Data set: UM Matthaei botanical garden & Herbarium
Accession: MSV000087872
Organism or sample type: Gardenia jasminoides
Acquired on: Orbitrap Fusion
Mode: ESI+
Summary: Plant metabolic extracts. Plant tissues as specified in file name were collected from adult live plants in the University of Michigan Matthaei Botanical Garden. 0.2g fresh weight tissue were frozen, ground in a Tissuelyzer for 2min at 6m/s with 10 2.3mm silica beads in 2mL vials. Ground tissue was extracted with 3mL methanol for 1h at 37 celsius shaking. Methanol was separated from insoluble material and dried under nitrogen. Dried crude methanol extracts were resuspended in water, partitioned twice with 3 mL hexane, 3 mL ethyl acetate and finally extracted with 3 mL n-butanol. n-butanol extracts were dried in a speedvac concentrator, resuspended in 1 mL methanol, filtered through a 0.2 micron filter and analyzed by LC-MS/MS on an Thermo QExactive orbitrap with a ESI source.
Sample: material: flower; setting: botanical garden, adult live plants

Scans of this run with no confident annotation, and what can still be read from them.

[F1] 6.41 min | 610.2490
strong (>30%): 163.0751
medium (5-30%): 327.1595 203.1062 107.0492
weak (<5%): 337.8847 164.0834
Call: Tentative composition C29H40NO13+.
Assigned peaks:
- 327.1595 C20H23O4+
- 203.1062 C13H15O2+
- 163.0751 C10H11O2+
- 107.0492 C7H7O+

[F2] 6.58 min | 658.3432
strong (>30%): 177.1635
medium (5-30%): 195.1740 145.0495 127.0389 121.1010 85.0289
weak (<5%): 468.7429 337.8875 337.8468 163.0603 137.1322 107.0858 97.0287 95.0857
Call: Tentative composition C32H52NO13+.
Assigned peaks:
- 195.1740 C13H23O+
- 177.1635 C13H21+
- 145.0495 C6H9O4+
- 127.0389 C6H7O3+
- 121.1010 C9H13+
- 85.0289 C4H5O2+

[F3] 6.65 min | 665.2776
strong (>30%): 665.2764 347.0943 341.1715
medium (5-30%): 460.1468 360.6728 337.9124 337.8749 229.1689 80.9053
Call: Tentative composition C31H46NaO14+.
Assigned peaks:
- 665.2764 C31H46NaO14+ precursor
- 347.0943 C12H20NaO10+
- 341.1715 C19H26NaO4+

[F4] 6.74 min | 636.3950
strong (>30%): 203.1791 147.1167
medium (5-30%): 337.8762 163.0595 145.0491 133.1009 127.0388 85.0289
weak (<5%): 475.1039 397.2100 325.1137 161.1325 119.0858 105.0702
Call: Tentative composition C31H58NO12+.
Assigned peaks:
- 203.1791 C15H23+
- 163.0595 C6H11O5+
- 147.1167 C11H15+
- 145.0491 C6H9O4+
- 133.1009 C10H13+
- 127.0388 C6H7O3+
- 119.0858 C9H11+
- 105.0702 C8H9+
- 85.0289 C4H5O2+

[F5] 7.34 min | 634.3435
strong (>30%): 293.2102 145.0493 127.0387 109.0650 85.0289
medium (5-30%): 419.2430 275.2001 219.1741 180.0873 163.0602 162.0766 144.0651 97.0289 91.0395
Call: Likely formula C30H48O13 ([M+NH4]+, ion C30H52NO13+).
Assigned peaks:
- 293.2102 C18H29O3+
- 275.2001 C18H27O2+
- 219.1741 C15H23O+
- 180.0873 C6H14NO5+
- 163.0602 C6H11O5+
- 162.0766 C6H12NO4+
- 145.0493 C6H9O4+
- 127.0387 C6H7O3+
- 109.0650 C7H9O+
- 97.0289 C5H5O2+
- 91.0395 C3H7O3+
- 85.0289 C4H5O2+

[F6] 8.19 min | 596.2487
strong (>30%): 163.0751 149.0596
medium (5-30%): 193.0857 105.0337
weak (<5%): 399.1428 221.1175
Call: Likely formula C32H34O10 ([M+NH4]+, ion C32H38NO10+).
Assigned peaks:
- 193.0857 C11H13O3+
- 163.0751 C10H11O2+
- 149.0596 C9H9O2+
- 105.0337 C7H5O+
